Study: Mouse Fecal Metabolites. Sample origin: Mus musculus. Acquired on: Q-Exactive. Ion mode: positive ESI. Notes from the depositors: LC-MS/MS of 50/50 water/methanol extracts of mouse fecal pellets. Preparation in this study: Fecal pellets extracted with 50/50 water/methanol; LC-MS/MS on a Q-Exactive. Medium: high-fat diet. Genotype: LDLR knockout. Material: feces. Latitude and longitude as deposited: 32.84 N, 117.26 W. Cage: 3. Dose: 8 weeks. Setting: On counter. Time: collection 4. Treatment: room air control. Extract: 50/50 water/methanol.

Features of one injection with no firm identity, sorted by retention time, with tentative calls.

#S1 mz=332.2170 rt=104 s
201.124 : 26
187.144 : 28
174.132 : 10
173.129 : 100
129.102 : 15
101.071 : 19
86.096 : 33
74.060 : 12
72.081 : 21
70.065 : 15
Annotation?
Likely formula C15H29N3O5 ([M+H]+, ion C15H30N3O5+). (p = 0.95).
Assigned peaks: m/z 70.065 C4H8N+; m/z 72.081 C4H10N+; m/z 74.060 C3H8NO+; m/z 86.096 C5H12N+; m/z 101.071 C4H9N2O+; m/z 129.102 C6H13N2O+; m/z 173.129 C8H17N2O2+; m/z 187.144 C9H19N2O2+; m/z 201.124 C9H17N2O3+
Ranked candidates for C15H29N3O5 [M+H]+: Thr-Val-Leu, CC(C)CC(NC(=O)C(NC(=O)C(N)C(C)O)C(C)C)C(=O)O (0.20); Thr-Val-Ile, CCC(C)C(NC(=O)C(NC(=O)C(N)C(C)O)C(C)C)C(=O)O (0.14); none of these (0.66)

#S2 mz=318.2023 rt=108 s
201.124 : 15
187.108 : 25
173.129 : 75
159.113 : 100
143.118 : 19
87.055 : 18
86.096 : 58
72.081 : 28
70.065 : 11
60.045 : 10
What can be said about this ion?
Tentatively Ser-Val-Leu, CC(C)CC(NC(=O)C(NC(=O)C(N)CO)C(C)C)C(=O)O or a related isomer (C14H27N3O5, [M+H]+). (p = 0.51).
Assigned peaks: m/z 60.045 C2H6NO+; m/z 70.065 C4H8N+; m/z 72.081 C4H10N+; m/z 86.096 C5H12N+; m/z 87.055 C3H7N2O+; m/z 143.118 C7H15N2O+; m/z 159.113 C7H15N2O2+; m/z 173.129 C8H17N2O2+; m/z 187.108 C8H15N2O3+; m/z 201.124 C9H17N2O3+
Ranked candidates for C14H27N3O5 [M+H]+: Ser-Val-Ile, CCC(C)C(NC(=O)C(NC(=O)C(N)CO)C(C)C)C(=O)O (0.20); Ser-Val-Leu, CC(C)CC(NC(=O)C(NC(=O)C(N)CO)C(C)C)C(=O)O (0.15); Ser-Leu-Val, CC(C)CC(NC(=O)C(N)CO)C(=O)NC(C(=O)O)C(C)C (0.07); none of these (0.58)

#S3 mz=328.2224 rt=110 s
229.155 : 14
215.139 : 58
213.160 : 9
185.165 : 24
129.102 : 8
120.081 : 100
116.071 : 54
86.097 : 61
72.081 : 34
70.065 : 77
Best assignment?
Likely formula C16H29N3O4 ([M+H]+, ion C16H30N3O4+). Likely class: Carboxylic acids and derivatives. (p = 1.00).
Assigned peaks: m/z 70.065 C4H8N+; m/z 72.081 C4H10N+; m/z 86.097 C5H12N+; m/z 116.071 C5H10NO2+; m/z 120.081 C8H10N+; m/z 129.102 C6H13N2O+; m/z 185.165 C10H21N2O+; m/z 213.160 C11H21N2O2+; m/z 215.139 C10H19N2O3+; m/z 229.155 C11H21N2O3+
Ranked candidates for C16H29N3O4 [M+H]+: Ile-Val-Pro, CCC(C)C(N)C(=O)NC(C(=O)N1CCCC1C(=O)O)C(C)C (0.09); Ile-Pro-Val, CCC(C)C(N)C(=O)N1CCCC1C(=O)NC(C(=O)O)C(C)C (0.07); Val-Ile-Pro, CCC(C)C(NC(=O)C(N)C(C)C)C(=O)N1CCCC1C(=O)O (0.03); none of these (0.81)

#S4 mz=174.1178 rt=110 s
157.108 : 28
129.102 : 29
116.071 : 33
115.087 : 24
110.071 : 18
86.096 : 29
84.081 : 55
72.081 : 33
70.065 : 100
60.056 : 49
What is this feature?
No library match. Formula: undetermined.

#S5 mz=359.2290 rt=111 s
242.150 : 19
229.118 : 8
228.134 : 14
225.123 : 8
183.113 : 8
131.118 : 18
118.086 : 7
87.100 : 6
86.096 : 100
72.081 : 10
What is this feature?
Tentatively Ile-Gln-Val, CCC(C)C(N)C(=O)NC(CCC(N)=O)C(=O)NC(C(=O)O)C(C)C or a related isomer (C16H30N4O5, [M+H]+). Likely class: Carboxylic acids and derivatives. (p = 0.52).
Assigned peaks: m/z 72.081 C4H10N+; m/z 86.096 C5H12N+; m/z 118.086 C5H12NO2+; m/z 131.118 C6H15N2O+; m/z 183.113 C9H15N2O2+; m/z 225.123 C11H17N2O3+; m/z 228.134 C10H18N3O3+; m/z 229.118 C10H17N2O4+; m/z 242.150 C11H20N3O3+
Ranked candidates for C16H30N4O5 [M+H]+: Ile-Gln-Val, CCC(C)C(N)C(=O)NC(CCC(N)=O)C(=O)NC(C(=O)O)C(C)C (0.38); Leu-Gln-Val, CC(C)CC(N)C(=O)NC(CCC(N)=O)C(=O)NC(C(=O)O)C(C)C (0.11); none of these (0.51)

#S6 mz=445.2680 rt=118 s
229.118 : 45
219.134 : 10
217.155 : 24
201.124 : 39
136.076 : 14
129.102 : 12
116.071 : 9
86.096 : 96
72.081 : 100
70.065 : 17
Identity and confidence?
Ion formula probably C20H37N4O7+. This scan alone may not settle the call. (p = 0.73).
Assigned peaks: m/z 70.065 C4H8N+; m/z 72.081 C4H10N+; m/z 86.096 C5H12N+; m/z 116.071 C5H10NO2+; m/z 129.102 C6H13N2O+; m/z 136.076 C8H10NO+; m/z 201.124 C9H17N2O3+; m/z 217.155 C10H21N2O3+; m/z 219.134 C9H19N2O4+; m/z 229.118 C10H17N2O4+

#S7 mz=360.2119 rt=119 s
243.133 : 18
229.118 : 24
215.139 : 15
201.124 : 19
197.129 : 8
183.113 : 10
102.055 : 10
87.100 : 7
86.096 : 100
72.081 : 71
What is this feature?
Likely formula C16H29N3O6 ([M+H]+, ion C16H30N3O6+). (p = 1.00).
Assigned peaks: m/z 72.081 C4H10N+; m/z 86.096 C5H12N+; m/z 102.055 C4H8NO2+; m/z 183.113 C9H15N2O2+; m/z 197.129 C10H17N2O2+; m/z 201.124 C9H17N2O3+; m/z 215.139 C10H19N2O3+; m/z 229.118 C10H17N2O4+; m/z 243.133 C11H19N2O4+
Ranked candidates for C16H29N3O6 [M+H]+: Val-Glu-Ile, CCC(C)C(NC(=O)C(CCC(=O)O)NC(=O)C(N)C(C)C)C(=O)O (0.07); Glu-Val-Ile, CCC(C)C(NC(=O)C(NC(=O)C(N)CCC(=O)O)C(C)C)C(=O)O (0.03); none of these (0.90)

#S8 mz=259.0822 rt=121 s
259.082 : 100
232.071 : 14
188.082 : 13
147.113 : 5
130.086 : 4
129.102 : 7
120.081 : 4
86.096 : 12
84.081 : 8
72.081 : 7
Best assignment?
Ion formula probably C12H11N4O3+. This scan alone may not settle the call.

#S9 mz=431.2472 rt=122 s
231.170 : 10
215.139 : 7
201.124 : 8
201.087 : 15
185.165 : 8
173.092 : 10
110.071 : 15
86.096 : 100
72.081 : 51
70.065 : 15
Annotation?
Tentatively CCC(C)C(N)C(=O)NC(C)C(=O)NC(C(=O)NC(CCC(=O)O)C(=O)O)C(C)C or a related isomer (C19H34N4O7, [M+H]+). (p = 0.51).
Assigned peaks: m/z 70.065 C4H8N+; m/z 72.081 C4H10N+; m/z 86.096 C5H12N+; m/z 110.071 C5H8N3+; m/z 173.092 C7H13N2O3+; m/z 185.165 C10H21N2O+; m/z 201.087 C8H13N2O4+; m/z 201.124 C9H17N2O3+; m/z 215.139 C10H19N2O3+; m/z 231.170 C11H23N2O3+

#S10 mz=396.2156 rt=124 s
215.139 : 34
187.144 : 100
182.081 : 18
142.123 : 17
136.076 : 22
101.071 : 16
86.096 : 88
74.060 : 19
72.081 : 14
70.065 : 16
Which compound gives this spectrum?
Likely formula C19H29N3O6 ([M+H]+, ion C19H30N3O6+). Likely class: Polypeptides. (p = 0.99).
Assigned peaks: m/z 70.065 C4H8N+; m/z 72.081 C4H10N+; m/z 74.060 C3H8NO+; m/z 86.096 C5H12N+; m/z 101.071 C4H9N2O+; m/z 136.076 C8H10NO+; m/z 142.123 C8H16NO+; m/z 182.081 C9H12NO3+; m/z 187.144 C9H19N2O2+; m/z 215.139 C10H19N2O3+
Ranked candidates for C19H29N3O6 [M+H]+: Leu-Thr-Tyr, CC(C)CC(N)C(=O)NC(C(=O)NC(Cc1ccc(O)cc1)C(=O)O)C(C)O (0.05); Thr-Ile-Tyr, CCC(C)C(NC(=O)C(N)C(C)O)C(=O)NC(Cc1ccc(O)cc1)C(=O)O (0.03); Ile-Thr-Tyr, CCC(C)C(N)C(=O)NC(C(=O)NC(Cc1ccc(O)cc1)C(=O)O)C(C)O (0.03); none of these (0.89)

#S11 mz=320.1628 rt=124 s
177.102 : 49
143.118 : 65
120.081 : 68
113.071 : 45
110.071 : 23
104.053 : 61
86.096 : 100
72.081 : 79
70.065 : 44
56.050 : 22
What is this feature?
Ion formula probably C13H26N3O4S+. (p = 0.76).
Assigned peaks: m/z 56.050 C3H6N+; m/z 70.065 C4H8N+; m/z 72.081 C4H10N+; m/z 86.096 C5H12N+; m/z 104.053 C4H10NS+; m/z 110.071 C5H8N3+; m/z 113.071 C5H9N2O+; m/z 120.081 C8H10N+; m/z 143.118 C7H15N2O+; m/z 177.102 C10H13N2O+
Ranked candidates for C13H25N3O4S [M+H]+: Gly-Met-Ile, CCC(C)C(NC(=O)C(CCSC)NC(=O)CN)C(=O)O (0.12); none of these (0.88)

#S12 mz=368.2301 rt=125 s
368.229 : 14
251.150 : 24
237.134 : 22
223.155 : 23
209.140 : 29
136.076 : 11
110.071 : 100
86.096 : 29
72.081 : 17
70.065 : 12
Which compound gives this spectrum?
Likely formula C17H29N5O4 ([M+H]+, ion C17H30N5O4+). (p = 0.96).
Assigned peaks: m/z 70.065 C4H8N+; m/z 72.081 C4H10N+; m/z 86.096 C5H12N+; m/z 110.071 C5H8N3+; m/z 136.076 C8H10NO+; m/z 209.140 C10H17N4O+; m/z 223.155 C11H19N4O+; m/z 237.134 C11H17N4O2+; m/z 251.150 C12H19N4O2+; m/z 368.229 C17H30N5O4+ precursor
Ranked candidates for C17H29N5O4 [M+H]+: CC(C)CC(NC(=O)C(NC(=O)C(N)Cc1cnc[nH]1)C(C)C)C(=O)O (0.12); CCC(C)C(NC(=O)C(NC(=O)C(N)Cc1cnc[nH]1)C(C)C)C(=O)O (0.09); none of these (0.79)

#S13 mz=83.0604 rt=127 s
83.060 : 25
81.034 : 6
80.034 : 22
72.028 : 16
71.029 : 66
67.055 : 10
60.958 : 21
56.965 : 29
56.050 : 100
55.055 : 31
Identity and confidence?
The ion is C4H7N2+. This scan alone may not settle the call.

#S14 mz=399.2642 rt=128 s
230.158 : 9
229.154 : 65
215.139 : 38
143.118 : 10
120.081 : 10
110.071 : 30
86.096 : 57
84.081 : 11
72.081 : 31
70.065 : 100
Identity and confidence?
Tentatively CCC(C)C(NC(=O)C1CCCN1C(=O)C(NC(=O)C(C)N)C(C)C)C(=O)O or a related isomer (C19H34N4O5, [M+H]+). (p = 0.52).
Assigned peaks: m/z 70.065 C4H8N+; m/z 72.081 C4H10N+; m/z 84.081 C5H10N+; m/z 86.096 C5H12N+; m/z 110.071 C5H8N3+; m/z 120.081 C8H10N+; m/z 143.118 C7H15N2O+; m/z 215.139 C10H19N2O3+; m/z 229.154 C11H21N2O3+
Ranked candidates for C19H34N4O5 [M+H]+: CCC(C)C(NC(=O)C1CCCN1C(=O)C(NC(=O)C(C)N)C(C)C)C(=O)O (0.12); CCC(C)C(NC(=O)C1CCCN1C(=O)C(C)NC(=O)C(N)C(C)C)C(=O)O (in silico) (0.04); none of these (0.84)

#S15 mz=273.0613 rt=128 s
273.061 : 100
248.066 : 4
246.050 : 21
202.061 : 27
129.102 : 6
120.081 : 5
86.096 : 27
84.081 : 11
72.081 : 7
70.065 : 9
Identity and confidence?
Likely formula C12H8N4O4 ([M+H]+, ion C12H9N4O4+).

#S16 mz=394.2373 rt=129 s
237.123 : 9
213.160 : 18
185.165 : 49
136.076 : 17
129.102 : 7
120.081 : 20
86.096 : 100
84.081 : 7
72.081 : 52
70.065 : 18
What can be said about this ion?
Likely formula C20H31N3O5 ([M+H]+, ion C20H32N3O5+). (p = 0.97).
Assigned peaks: m/z 70.065 C4H8N+; m/z 72.081 C4H10N+; m/z 84.081 C5H10N+; m/z 86.096 C5H12N+; m/z 120.081 C8H10N+; m/z 129.102 C6H13N2O+; m/z 136.076 C8H10NO+; m/z 185.165 C10H21N2O+; m/z 213.160 C11H21N2O2+; m/z 237.123 C12H17N2O3+
Ranked candidates for C20H31N3O5 [M+H]+: Ile-Val-Tyr, CCC(C)C(N)C(=O)NC(C(=O)NC(Cc1ccc(O)cc1)C(=O)O)C(C)C (0.06); Val-Ile-Tyr, CCC(C)C(NC(=O)C(N)C(C)C)C(=O)NC(Cc1ccc(O)cc1)C(=O)O (0.05); none of these (0.89)

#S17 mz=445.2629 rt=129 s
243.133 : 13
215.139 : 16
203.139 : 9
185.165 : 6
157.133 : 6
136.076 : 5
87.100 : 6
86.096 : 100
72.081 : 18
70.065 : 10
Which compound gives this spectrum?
Ion formula probably C20H37N4O7+. This scan alone may not settle the call. (p = 0.71).
Assigned peaks: m/z 70.065 C4H8N+; m/z 72.081 C4H10N+; m/z 86.096 C5H12N+; m/z 136.076 C8H10NO+; m/z 157.133 C8H17N2O+; m/z 185.165 C10H21N2O+; m/z 203.139 C9H19N2O3+; m/z 215.139 C10H19N2O3+; m/z 243.133 C11H19N2O4+

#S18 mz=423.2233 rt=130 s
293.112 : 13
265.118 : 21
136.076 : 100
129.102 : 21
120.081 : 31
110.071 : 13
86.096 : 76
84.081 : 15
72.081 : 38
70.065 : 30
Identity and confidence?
Likely formula C20H30N4O6 ([M+H]+, ion C20H31N4O6+). (p = 0.77).
Assigned peaks: m/z 70.065 C4H8N+; m/z 72.081 C4H10N+; m/z 84.081 C5H10N+; m/z 86.096 C5H12N+; m/z 110.071 C5H8N3+; m/z 120.081 C8H10N+; m/z 129.102 C6H13N2O+; m/z 136.076 C8H10NO+; m/z 265.118 C13H17N2O4+; m/z 293.112 C14H17N2O5+

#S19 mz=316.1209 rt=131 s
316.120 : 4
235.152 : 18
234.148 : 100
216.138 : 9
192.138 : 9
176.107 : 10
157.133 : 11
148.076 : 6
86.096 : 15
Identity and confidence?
Ion formula probably C14H22NO5S+. (p = 0.58).
Assigned peaks: m/z 86.096 C5H12N+; m/z 148.076 C9H10NO+; m/z 176.107 C11H14NO+; m/z 192.138 C12H18NO+; m/z 216.138 C14H18NO+; m/z 234.148 C14H20NO2+; m/z 316.120 C14H22NO5S+ precursor

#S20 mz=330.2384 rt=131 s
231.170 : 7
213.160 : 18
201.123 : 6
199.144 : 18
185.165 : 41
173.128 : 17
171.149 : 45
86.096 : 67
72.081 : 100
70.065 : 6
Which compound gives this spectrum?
Tentatively Val-Val-Ile, CCC(C)C(NC(=O)C(NC(=O)C(N)C(C)C)C(C)C)C(=O)O or a related isomer (C16H31N3O4, [M+H]+). Likely class: Polypeptides. (p = 0.52).
Assigned peaks: m/z 70.065 C4H8N+; m/z 72.081 C4H10N+; m/z 86.096 C5H12N+; m/z 171.149 C9H19N2O+; m/z 173.128 C8H17N2O2+; m/z 185.165 C10H21N2O+; m/z 199.144 C10H19N2O2+; m/z 201.123 C9H17N2O3+; m/z 213.160 C11H21N2O2+; m/z 231.170 C11H23N2O3+
Ranked candidates for C16H31N3O4 [M+H]+: Val-Val-Ile, CCC(C)C(NC(=O)C(NC(=O)C(N)C(C)C)C(C)C)C(=O)O (0.21); Val-Ile-Val, CCC(C)C(NC(=O)C(N)C(C)C)C(=O)NC(C(=O)O)C(C)C (0.13); none of these (0.66)

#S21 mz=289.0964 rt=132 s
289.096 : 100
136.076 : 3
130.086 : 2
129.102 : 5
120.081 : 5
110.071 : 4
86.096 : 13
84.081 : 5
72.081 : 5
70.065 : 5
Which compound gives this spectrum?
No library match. Candidate ion formulas, none certain: C10H17N4O4S+ (score 0.14, explains 100%). Small ions: 120.081 C8H10N+, 86.096 C5H12N+, 84.081 C5H10N+, 72.081 C4H10N+, 70.065 C4H8N+. Possible markers: 120.081 (phenylalanine immonium), 86.096 (leucine or isoleucine immonium), 84.081 (lysine or pipecolate immonium).

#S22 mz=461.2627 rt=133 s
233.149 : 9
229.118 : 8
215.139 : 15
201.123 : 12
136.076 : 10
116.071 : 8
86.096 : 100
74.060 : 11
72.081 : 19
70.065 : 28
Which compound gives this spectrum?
Ion formula probably C20H37N4O8+. This scan alone may not settle the call. (p = 0.85).
Assigned peaks: m/z 70.065 C4H8N+; m/z 72.081 C4H10N+; m/z 74.060 C3H8NO+; m/z 86.096 C5H12N+; m/z 116.071 C5H10NO2+; m/z 136.076 C8H10NO+; m/z 201.123 C9H17N2O3+; m/z 215.139 C10H19N2O3+; m/z 229.118 C10H17N2O4+; m/z 233.149 C10H21N2O4+

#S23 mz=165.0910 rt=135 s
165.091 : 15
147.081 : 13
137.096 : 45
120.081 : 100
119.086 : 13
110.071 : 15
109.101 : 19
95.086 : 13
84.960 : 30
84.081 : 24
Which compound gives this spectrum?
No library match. Formula: undetermined. Losses from the precursor: H2O to 147.081, CO to 137.096, CH2O2 to 119.086. Small ions: 120.081 C8H10N+, 119.086 C9H11+, 109.101 C8H13+, 95.086 C7H11+, 84.081 C5H10N+. Possible markers: 120.081 (phenylalanine immonium), 84.081 (lysine or pipecolate immonium).

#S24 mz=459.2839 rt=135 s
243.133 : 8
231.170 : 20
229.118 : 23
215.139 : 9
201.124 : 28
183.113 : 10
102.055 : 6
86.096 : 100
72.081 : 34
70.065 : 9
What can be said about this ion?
Ion formula probably C21H39N4O7+. (p = 0.70).
Assigned peaks: m/z 70.065 C4H8N+; m/z 72.081 C4H10N+; m/z 86.096 C5H12N+; m/z 102.055 C4H8NO2+; m/z 183.113 C9H15N2O2+; m/z 201.124 C9H17N2O3+; m/z 215.139 C10H19N2O3+; m/z 229.118 C10H17N2O4+; m/z 231.170 C11H23N2O3+; m/z 243.133 C11H19N2O4+

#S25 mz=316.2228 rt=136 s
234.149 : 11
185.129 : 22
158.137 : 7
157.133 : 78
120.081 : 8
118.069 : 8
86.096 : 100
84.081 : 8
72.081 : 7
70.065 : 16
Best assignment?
Likely formula C15H29N3O4 ([M+H]+, ion C15H30N3O4+). This scan alone may not settle the call. (p = 0.88).
Assigned peaks: m/z 70.065 C4H8N+; m/z 72.081 C4H10N+; m/z 84.081 C5H10N+; m/z 86.096 C5H12N+; m/z 120.081 C8H10N+; m/z 157.133 C8H17N2O+; m/z 185.129 C9H17N2O2+; m/z 234.149 C14H20NO2+

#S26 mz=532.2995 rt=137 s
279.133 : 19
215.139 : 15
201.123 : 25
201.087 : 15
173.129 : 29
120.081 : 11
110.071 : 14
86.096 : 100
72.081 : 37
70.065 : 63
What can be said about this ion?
Likely formula C23H41N5O9 ([M+H]+, ion C23H42N5O9+). This scan alone may not settle the call. (p = 0.77).
Assigned peaks: m/z 70.065 C4H8N+; m/z 72.081 C4H10N+; m/z 86.096 C5H12N+; m/z 110.071 C5H8N3+; m/z 120.081 C8H10N+; m/z 173.129 C8H17N2O2+; m/z 201.087 C8H13N2O4+; m/z 201.123 C9H17N2O3+; m/z 215.139 C10H19N2O3+; m/z 279.133 C14H19N2O4+

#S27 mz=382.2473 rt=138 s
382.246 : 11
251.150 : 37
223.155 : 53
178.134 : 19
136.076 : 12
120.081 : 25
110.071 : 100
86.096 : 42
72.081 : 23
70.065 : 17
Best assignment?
Tentatively CCC(C)C(NC(=O)C(Cc1cnc[nH]1)NC(=O)C(N)CC(C)C)C(=O)O or a related isomer (C18H31N5O4, [M+H]+). (p = 0.52).
Assigned peaks: m/z 70.065 C4H8N+; m/z 72.081 C4H10N+; m/z 86.096 C5H12N+; m/z 110.071 C5H8N3+; m/z 120.081 C8H10N+; m/z 136.076 C8H10NO+; m/z 178.134 C10H16N3+; m/z 223.155 C11H19N4O+; m/z 251.150 C12H19N4O2+; m/z 382.246 C18H32N5O4+ precursor

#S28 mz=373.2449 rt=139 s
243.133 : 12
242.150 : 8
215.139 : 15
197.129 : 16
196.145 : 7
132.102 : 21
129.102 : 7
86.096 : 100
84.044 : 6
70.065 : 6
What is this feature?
Tentatively Gln-Leu-Ile, CCC(C)C(NC(=O)C(CC(C)C)NC(=O)C(N)CCC(N)=O)C(=O)O or a related isomer (C17H32N4O5, [M+H]+). Likely class: Carboxylic acids and derivatives. (p = 0.51).
Assigned peaks: m/z 70.065 C4H8N+; m/z 84.044 C4H6NO+; m/z 86.096 C5H12N+; m/z 129.102 C6H13N2O+; m/z 132.102 C6H14NO2+; m/z 196.145 C10H18N3O+; m/z 197.129 C10H17N2O2+; m/z 215.139 C10H19N2O3+; m/z 242.150 C11H20N3O3+; m/z 243.133 C11H19N2O4+

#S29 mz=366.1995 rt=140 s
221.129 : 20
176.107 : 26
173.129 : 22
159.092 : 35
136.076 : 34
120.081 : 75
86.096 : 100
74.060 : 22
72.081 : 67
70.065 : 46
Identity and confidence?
Tentatively Ser-Ile-Phe, CCC(C)C(NC(=O)C(N)CO)C(=O)NC(Cc1ccccc1)C(=O)O or a related isomer (C18H27N3O5, [M+H]+). (p = 0.51).
Assigned peaks: m/z 70.065 C4H8N+; m/z 72.081 C4H10N+; m/z 74.060 C3H8NO+; m/z 86.096 C5H12N+; m/z 120.081 C8H10N+; m/z 136.076 C8H10NO+; m/z 159.092 C10H11N2+; m/z 173.129 C8H17N2O2+; m/z 176.107 C11H14NO+; m/z 221.129 C12H17N2O2+

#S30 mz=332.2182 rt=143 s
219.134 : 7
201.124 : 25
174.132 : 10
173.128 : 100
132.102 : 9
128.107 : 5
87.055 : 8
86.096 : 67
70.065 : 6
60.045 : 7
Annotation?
Tentatively Ser-Ile-Leu, CCC(C)C(NC(=O)C(N)CO)C(=O)NC(CC(C)C)C(=O)O or a related isomer (C15H29N3O5, [M+H]+). Likely class: Carboxylic acids and derivatives. (p = 0.51).
Assigned peaks: m/z 60.045 C2H6NO+; m/z 70.065 C4H8N+; m/z 86.096 C5H12N+; m/z 87.055 C3H7N2O+; m/z 128.107 C7H14NO+; m/z 132.102 C6H14NO2+; m/z 173.128 C8H17N2O2+; m/z 201.124 C9H17N2O3+; m/z 219.134 C9H19N2O4+

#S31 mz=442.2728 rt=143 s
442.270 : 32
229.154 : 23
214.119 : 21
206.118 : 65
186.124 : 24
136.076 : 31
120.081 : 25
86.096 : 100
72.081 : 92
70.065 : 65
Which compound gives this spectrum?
Likely formula C25H35N3O4 ([M+H]+, ion C25H36N3O4+). (p = 0.82).
Assigned peaks: m/z 70.065 C4H8N+; m/z 72.081 C4H10N+; m/z 86.096 C5H12N+; m/z 120.081 C8H10N+; m/z 136.076 C8H10NO+; m/z 186.124 C8H16N3O2+; m/z 206.118 C12H16NO2+; m/z 214.119 C9H16N3O3+; m/z 229.154 C11H21N2O3+; m/z 442.270 C25H36N3O4+ precursor
Ranked candidates for C25H35N3O4 [M+H]+: NCCCCN(CCCNC(=O)CCc1ccc(O)cc1)C(=O)CCc1ccc(O)cc1 (in silico) (0.09); O=C(CCc1ccc(O)cc1)NCCCCNCCCNC(=O)CCc1ccc(O)cc1 (in silico) (0.05); none of these (0.86)

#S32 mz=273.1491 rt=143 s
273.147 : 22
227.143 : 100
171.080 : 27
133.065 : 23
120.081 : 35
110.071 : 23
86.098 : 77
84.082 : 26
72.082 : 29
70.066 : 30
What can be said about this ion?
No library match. Formula: undetermined. Losses from the precursor: CH2O2 to 227.143. Small ions: 120.081 C8H10N+, 86.098 C5H12N+, 84.082 C5H10N+. Possible markers: 120.081 (phenylalanine immonium), 86.098 (leucine or isoleucine immonium), 84.082 (lysine or pipecolate immonium).

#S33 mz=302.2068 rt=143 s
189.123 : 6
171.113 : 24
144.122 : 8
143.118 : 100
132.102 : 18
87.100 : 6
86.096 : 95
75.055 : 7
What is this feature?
Tentatively Gly-Leu-Ile, CCC(C)C(NC(=O)C(CC(C)C)NC(=O)CN)C(=O)O or a related isomer (C14H27N3O4, [M+H]+). (p = 0.50).
Assigned peaks: m/z 75.055 C2H7N2O+; m/z 86.096 C5H12N+; m/z 132.102 C6H14NO2+; m/z 143.118 C7H15N2O+; m/z 171.113 C8H15N2O2+; m/z 189.123 C8H17N2O3+
Ranked candidates for C14H27N3O4 [M+H]+: Gly-Ile-Ile, CCC(C)C(NC(=O)C(NC(=O)CN)C(C)CC)C(=O)O (0.17); Gly-Leu-Ile, CCC(C)C(NC(=O)C(CC(C)C)NC(=O)CN)C(=O)O (0.05); Gly-Ile-Leu, CCC(C)C(NC(=O)CN)C(=O)NC(CC(C)C)C(=O)O (0.04); none of these (0.74)

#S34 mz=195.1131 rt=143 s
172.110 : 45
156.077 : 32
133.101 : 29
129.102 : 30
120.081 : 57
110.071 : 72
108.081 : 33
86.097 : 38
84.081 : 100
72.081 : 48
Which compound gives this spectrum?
Ion formula probably C10H15N2O2+. (p = 0.56).
Assigned peaks: m/z 72.081 C4H10N+; m/z 84.081 C5H10N+; m/z 86.097 C5H12N+; m/z 108.081 C7H10N+; m/z 120.081 C8H10N+; m/z 129.102 C6H13N2O+
Ranked candidates for C10H14N2O2 [M+H]+: 1,3-dinitrosoadamantane, O=NC12CC3CC(C1)CC(N=O)(C3)C2 (0.14); none of these (0.86)
